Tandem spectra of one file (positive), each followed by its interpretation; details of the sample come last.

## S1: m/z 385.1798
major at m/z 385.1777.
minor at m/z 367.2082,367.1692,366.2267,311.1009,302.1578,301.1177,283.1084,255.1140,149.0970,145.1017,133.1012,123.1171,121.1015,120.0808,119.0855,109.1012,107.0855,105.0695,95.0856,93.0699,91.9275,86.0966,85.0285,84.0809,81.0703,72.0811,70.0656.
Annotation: Mass differences fit H2O to 367.1692. Small ions: 149.0970 C10H13O+, 145.1017 C11H13+, 133.1012 C10H13+, 123.1171 C9H15+, 121.1015 C9H13+, 120.0808 C8H10N+, 119.0855 C9H11+, 109.1012 C8H13+, 107.0855 C8H11+, 95.0856 C7H11+, 93.0699 C7H9+, 86.0966 C5H12N+, 85.0285 C4H5O2+, 84.0809 C5H10N+, 81.0703 C6H9+, 72.0811 C4H10N+, 70.0656 C4H8N+. RT = 193 s

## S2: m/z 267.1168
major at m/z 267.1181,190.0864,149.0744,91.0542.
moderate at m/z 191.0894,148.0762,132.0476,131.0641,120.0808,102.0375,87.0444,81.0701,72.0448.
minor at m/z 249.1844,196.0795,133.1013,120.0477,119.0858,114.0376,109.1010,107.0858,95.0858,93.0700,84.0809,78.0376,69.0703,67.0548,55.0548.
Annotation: Tentative formulas, best first: C13H19N2O2S+ (score 0.38, explains 100%). Small ions: 120.0808 C8H10N+, 119.0858 C9H11+, 107.0858 C8H11+, 95.0858 C7H11+, 91.0542 C7H7+, 87.0444 C4H7O2+, 84.0809 C5H10N+, 81.0701 C6H9+, 72.0448 C3H6NO+. RT = 201 s

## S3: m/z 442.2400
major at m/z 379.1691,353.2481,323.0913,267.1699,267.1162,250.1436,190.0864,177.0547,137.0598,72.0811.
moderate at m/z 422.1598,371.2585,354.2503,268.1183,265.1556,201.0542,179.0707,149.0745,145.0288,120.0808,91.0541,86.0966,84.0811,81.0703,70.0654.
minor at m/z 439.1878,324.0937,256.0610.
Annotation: Small ions: 120.0808 C8H10N+, 91.0541 C7H7+, 86.0966 C5H12N+, 84.0811 C5H10N+, 81.0703 C6H9+, 72.0811 C4H10N+, 70.0654 C4H8N+. RT = 201 s

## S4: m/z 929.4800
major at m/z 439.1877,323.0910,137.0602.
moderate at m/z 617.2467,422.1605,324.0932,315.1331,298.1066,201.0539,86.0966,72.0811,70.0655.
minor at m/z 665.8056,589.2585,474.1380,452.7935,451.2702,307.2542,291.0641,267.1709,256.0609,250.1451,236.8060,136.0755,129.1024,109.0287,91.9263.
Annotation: Small ions: 86.0966 C5H12N+, 72.0811 C4H10N+, 70.0655 C4H8N+. RT = 204 s

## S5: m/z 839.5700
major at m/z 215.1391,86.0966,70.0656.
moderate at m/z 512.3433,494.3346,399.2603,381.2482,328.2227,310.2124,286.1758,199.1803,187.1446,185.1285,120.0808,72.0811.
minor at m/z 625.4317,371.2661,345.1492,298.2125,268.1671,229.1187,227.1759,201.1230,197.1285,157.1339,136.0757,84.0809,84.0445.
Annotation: Small ions: 120.0808 C8H10N+, 86.0966 C5H12N+, 84.0445 C4H6NO+, 72.0811 C4H10N+, 70.0656 C4H8N+. RT = 206 s

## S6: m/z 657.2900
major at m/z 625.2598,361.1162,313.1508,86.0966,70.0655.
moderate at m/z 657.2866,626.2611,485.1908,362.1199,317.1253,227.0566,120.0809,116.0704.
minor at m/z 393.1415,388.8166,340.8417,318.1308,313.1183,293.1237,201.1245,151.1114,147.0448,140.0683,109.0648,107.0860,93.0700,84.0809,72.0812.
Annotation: Likely formula C34H42N4O8 ([M+Na]+, ion C34H42N4NaO8+). (p = 0.79). RT = 208 s.
Structure candidates for C34H42N4O8 [M+Na]+, most likely first: CCC1=C(C)C(Cc2[nH]c(C3c4[nH]c(CC5NC(=O)C(C)=C5CCO)c(C)c4C(=O)C3C(=O)OC)c(CCC(=O)O)c2C)NC1=O (in silico): 16%; not listed: 84%
Annotated peaks: 657.2866 C34H42N4NaO8+ precursor; 625.2598 C33H38N4NaO7+ (loss of CH4O); 151.1114 C10H15O+; 147.0448 C9H7O2+; 140.0683 C5H11NNaO2+; 120.0809 C8H10N+; 116.0704 C5H10NO2+; 109.0648 C7H9O+; 107.0860 C8H11+; 93.0700 C7H9+; 86.0966 C5H12N+; 84.0809 C5H10N+; 72.0812 C4H10N+; 70.0655 C4H8N+

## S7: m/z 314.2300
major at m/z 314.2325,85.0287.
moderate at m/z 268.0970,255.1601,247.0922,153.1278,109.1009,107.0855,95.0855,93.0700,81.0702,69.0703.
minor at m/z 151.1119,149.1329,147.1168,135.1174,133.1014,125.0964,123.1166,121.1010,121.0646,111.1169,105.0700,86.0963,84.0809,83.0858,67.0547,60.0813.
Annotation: Best ion formula, uncertain: C17H32NO4+. A better scan would help confirm this. (p = 0.54). RT = 214 s.
Annotated peaks: 314.2325 C17H32NO4+ precursor; 255.1601 C14H23O4+ (loss of C3H9N); 153.1278 C10H17O+ (loss of C7H15NO3); 151.1119 C10H15O+ (loss of C7H17NO3); 149.1329 C11H17+ (loss of C6H15NO4); 147.1168 C11H15+ (loss of C6H17NO4); 135.1174 C10H15+ (loss of C7H17NO4); 133.1014 C10H13+ (loss of C7H19NO4); 125.0964 C8H13O+ (loss of C9H19NO3); 123.1166 C9H15+ (loss of C8H17NO4); 121.1010 C9H13+ (loss of C8H19NO4); 111.1169 C8H15+; 109.1009 C8H13+; 107.0855 C8H11+; 105.0700 C8H9+; 95.0855 C7H11+; 93.0700 C7H9+; 86.0963 C5H12N+; 85.0287 C4H5O2+; 84.0809 C5H10N+; 83.0858 C6H11+; 81.0702 C6H9+; 69.0703 C5H9+; 67.0547 C5H7+; 60.0813 C3H10N+

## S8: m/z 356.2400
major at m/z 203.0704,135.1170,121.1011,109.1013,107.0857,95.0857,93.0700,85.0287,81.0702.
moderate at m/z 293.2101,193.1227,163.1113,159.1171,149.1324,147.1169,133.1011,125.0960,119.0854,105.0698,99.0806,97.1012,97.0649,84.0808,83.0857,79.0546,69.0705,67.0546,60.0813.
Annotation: Small ions: 159.1171 C12H15+, 149.1324 C11H17+, 147.1169 C11H15+, 135.1170 C10H15+, 133.1011 C10H13+, 121.1011 C9H13+, 119.0854 C9H11+, 109.1013 C8H13+, 107.0857 C8H11+, 105.0698 C8H9+, 97.1012 C7H13+, 95.0857 C7H11+, 93.0700 C7H9+, 85.0287 C4H5O2+, 84.0808 C5H10N+, 83.0857 C6H11+, 81.0702 C6H9+, 79.0546 C6H7+, 69.0705 C5H9+, 67.0546 C5H7+, 60.0813 C3H10N+. RT = 218 s

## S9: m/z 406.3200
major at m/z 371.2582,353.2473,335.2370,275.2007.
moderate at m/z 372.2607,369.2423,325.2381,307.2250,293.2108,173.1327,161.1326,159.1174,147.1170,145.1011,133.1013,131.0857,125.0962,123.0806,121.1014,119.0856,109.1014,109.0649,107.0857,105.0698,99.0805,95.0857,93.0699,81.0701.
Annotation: Small ions: 173.1327 C13H17+, 161.1326 C12H17+, 159.1174 C12H15+, 147.1170 C11H15+, 145.1011 C11H13+, 133.1013 C10H13+, 131.0857 C10H11+, 121.1014 C9H13+, 119.0856 C9H11+, 109.1014 C8H13+, 107.0857 C8H11+, 105.0698 C8H9+, 95.0857 C7H11+, 93.0699 C7H9+, 81.0701 C6H9+. RT = 220 s

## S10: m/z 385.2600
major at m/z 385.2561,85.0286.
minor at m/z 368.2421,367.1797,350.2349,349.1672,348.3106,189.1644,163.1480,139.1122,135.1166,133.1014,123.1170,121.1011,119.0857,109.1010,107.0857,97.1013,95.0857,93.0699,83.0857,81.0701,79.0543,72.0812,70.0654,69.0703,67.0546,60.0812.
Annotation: Small ions: 163.1480 C12H19+, 135.1166 C10H15+, 133.1014 C10H13+, 123.1170 C9H15+, 121.1011 C9H13+, 109.1010 C8H13+, 107.0857 C8H11+, 97.1013 C7H13+, 95.0857 C7H11+, 93.0699 C7H9+, 85.0286 C4H5O2+, 83.0857 C6H11+, 81.0701 C6H9+, 79.0543 C6H7+, 72.0812 C4H10N+, 70.0654 C4H8N+, 67.0546 C5H7+, 60.0812 C3H10N+. RT = 221 s

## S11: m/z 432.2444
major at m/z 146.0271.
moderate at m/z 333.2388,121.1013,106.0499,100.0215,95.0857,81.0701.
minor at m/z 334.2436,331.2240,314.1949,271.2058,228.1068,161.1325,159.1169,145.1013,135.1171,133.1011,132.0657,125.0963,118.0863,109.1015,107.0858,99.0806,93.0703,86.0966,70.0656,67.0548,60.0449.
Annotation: Best ion formula, uncertain: C21H38NO6S+. A better scan would help confirm this. (p = 0.70). RT = 229 s.
Annotated peaks: 271.2058 C19H27O+ (loss of C2H11NO5S); 161.1325 C12H17+; 159.1169 C12H15+; 146.0271 C5H8NO2S+; 135.1171 C10H15+; 133.1011 C10H13+; 132.0657 C5H10NO3+; 125.0963 C8H13O+; 121.1013 C9H13+; 109.1015 C8H13+; 107.0858 C8H11+; 106.0499 C3H8NO3+; 100.0215 C4H6NS+; 99.0806 C6H11O+; 95.0857 C7H11+; 93.0703 C7H9+; 86.0966 C5H12N+; 81.0701 C6H9+; 67.0548 C5H7+; 60.0449 C2H6NO+

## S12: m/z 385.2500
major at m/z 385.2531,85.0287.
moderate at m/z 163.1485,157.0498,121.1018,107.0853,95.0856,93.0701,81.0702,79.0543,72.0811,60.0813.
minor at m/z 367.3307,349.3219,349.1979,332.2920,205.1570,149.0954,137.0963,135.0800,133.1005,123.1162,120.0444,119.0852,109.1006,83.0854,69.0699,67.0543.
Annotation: Tentative formulas, best first: C23H33N2O3+ (score 0.15, explains 80%). Small ions: 163.1485 C12H19+, 121.1018 C9H13+, 107.0853 C8H11+, 95.0856 C7H11+, 93.0701 C7H9+, 85.0287 C4H5O2+, 83.0854 C6H11+, 81.0702 C6H9+, 79.0543 C6H7+, 72.0811 C4H10N+, 69.0699 C5H9+, 67.0543 C5H7+, 60.0813 C3H10N+. RT = 232 s

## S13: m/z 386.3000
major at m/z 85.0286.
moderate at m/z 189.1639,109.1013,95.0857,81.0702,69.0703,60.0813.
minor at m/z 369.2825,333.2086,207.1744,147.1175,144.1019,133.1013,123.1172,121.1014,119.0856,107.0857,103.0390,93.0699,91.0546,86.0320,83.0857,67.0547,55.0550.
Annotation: Tentative formulas, best first: C20H40N3O4+ (score 0.27, explains 97%). Small ions: 133.1013 C10H13+, 123.1172 C9H15+, 119.0856 C9H11+, 109.1013 C8H13+, 107.0857 C8H11+, 103.0390 C4H7O3+, 95.0857 C7H11+, 93.0699 C7H9+, 85.0286 C4H5O2+, 81.0702 C6H9+, 69.0703 C5H9+, 67.0547 C5H7+, 60.0813 C3H10N+. RT = 240 s

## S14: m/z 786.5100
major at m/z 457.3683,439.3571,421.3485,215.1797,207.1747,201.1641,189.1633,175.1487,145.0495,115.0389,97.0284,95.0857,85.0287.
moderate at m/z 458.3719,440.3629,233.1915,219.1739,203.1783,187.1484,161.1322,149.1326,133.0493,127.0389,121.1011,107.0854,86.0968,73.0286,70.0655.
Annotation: Small ions: 161.1322 C12H17+, 149.1326 C11H17+, 121.1011 C9H13+, 115.0389 C5H7O3+, 107.0854 C8H11+, 95.0857 C7H11+, 86.0968 C5H12N+, 85.0287 C4H5O2+, 73.0286 C3H5O2+, 70.0655 C4H8N+. RT = 248 s

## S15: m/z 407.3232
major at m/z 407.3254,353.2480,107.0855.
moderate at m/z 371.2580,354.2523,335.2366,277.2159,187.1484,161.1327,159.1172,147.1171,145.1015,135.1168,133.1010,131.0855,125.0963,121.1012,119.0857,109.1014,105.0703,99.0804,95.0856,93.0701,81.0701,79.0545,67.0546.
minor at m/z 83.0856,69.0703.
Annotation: Likely formula C22H44N2O3 ([M+Na]+, ion C22H44N2NaO3+). This ion alone may not settle the call. (p = 0.91). RT = 255 s.
Annotated peaks: 407.3254 C22H44N2NaO3+ precursor; 277.2159 C16H30NaO2+ (loss of C6H14N2O); 187.1484 C14H19+; 161.1327 C12H17+; 159.1172 C12H15+; 147.1171 C11H15+; 145.1015 C11H13+; 135.1168 C10H15+; 133.1010 C10H13+; 131.0855 C10H11+; 125.0963 C8H13O+; 121.1012 C9H13+; 119.0857 C9H11+; 109.1014 C8H13+; 107.0855 C8H11+; 105.0703 C8H9+; 99.0804 C6H11O+; 95.0856 C7H11+; 93.0701 C7H9+; 83.0856 C6H11+; 81.0701 C6H9+; 79.0545 C6H7+; 69.0703 C5H9+; 67.0546 C5H7+

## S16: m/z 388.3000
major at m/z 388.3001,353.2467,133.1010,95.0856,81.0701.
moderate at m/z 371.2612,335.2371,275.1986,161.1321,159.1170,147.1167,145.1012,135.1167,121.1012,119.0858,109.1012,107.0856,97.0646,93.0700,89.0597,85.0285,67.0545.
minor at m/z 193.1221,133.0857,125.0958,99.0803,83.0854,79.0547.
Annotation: Small ions: 159.1170 C12H15+, 147.1167 C11H15+, 145.1012 C11H13+, 135.1167 C10H15+, 133.1010 C10H13+, 121.1012 C9H13+, 119.0858 C9H11+, 109.1012 C8H13+, 107.0856 C8H11+, 95.0856 C7H11+, 93.0700 C7H9+, 89.0597 C4H9O2+, 85.0285 C4H5O2+, 83.0854 C6H11+, 81.0701 C6H9+, 79.0547 C6H7+, 67.0545 C5H7+. RT = 260 s

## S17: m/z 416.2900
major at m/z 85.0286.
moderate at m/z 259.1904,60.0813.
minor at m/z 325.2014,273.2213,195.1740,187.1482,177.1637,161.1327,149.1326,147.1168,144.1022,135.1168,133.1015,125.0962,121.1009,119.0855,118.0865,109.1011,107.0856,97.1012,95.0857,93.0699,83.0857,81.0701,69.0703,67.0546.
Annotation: Tentative formulas, best first: C24H38N3O3+ (score 0.23, explains 100%). Small ions: 121.1009 C9H13+, 109.1011 C8H13+, 107.0856 C8H11+, 95.0857 C7H11+, 85.0286 C4H5O2+, 81.0701 C6H9+, 60.0813 C3H10N+. RT = 262 s

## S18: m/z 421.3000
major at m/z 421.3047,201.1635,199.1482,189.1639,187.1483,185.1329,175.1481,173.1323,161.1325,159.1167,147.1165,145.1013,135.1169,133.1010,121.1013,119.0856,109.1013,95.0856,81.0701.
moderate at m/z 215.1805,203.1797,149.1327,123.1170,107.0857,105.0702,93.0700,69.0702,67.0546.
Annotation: Tentative formulas, best first: C22H45O5S+ (score 0.29, explains 100%). Small ions: 173.1323 C13H17+, 161.1325 C12H17+, 159.1167 C12H15+, 149.1327 C11H17+, 147.1165 C11H15+, 145.1013 C11H13+, 135.1169 C10H15+, 133.1010 C10H13+, 123.1170 C9H15+, 121.1013 C9H13+, 119.0856 C9H11+, 109.1013 C8H13+, 107.0857 C8H11+, 105.0702 C8H9+, 95.0856 C7H11+, 93.0700 C7H9+, 81.0701 C6H9+, 69.0702 C5H9+, 67.0546 C5H7+. RT = 263 s

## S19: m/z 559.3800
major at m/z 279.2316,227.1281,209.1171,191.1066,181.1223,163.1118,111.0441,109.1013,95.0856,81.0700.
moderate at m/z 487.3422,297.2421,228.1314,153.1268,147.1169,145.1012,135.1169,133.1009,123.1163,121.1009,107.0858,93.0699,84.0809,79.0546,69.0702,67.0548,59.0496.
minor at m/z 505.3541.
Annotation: Small ions: 147.1169 C11H15+, 145.1012 C11H13+, 135.1169 C10H15+, 133.1009 C10H13+, 121.1009 C9H13+, 109.1013 C8H13+, 107.0858 C8H11+, 95.0856 C7H11+, 93.0699 C7H9+, 84.0809 C5H10N+, 81.0700 C6H9+, 79.0546 C6H7+, 69.0702 C5H9+, 67.0548 C5H7+, 59.0496 C3H7O+. RT = 294 s

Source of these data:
Species: Mus musculus
Instrument: Q Exactive
Preparation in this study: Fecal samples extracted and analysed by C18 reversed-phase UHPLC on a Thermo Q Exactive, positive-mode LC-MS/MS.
Time: day 4 of sleep disruption
Strain: C57BL/6N
Material: feces
Latitude and longitude as deposited: 42.06 N, 87.67 W
Method: C18 RP UHPLC, Q Exactive, positive mode
Medium: regular chow diet
Treatment: sleep disruption
Data set: ONR MouseStudy
Accession: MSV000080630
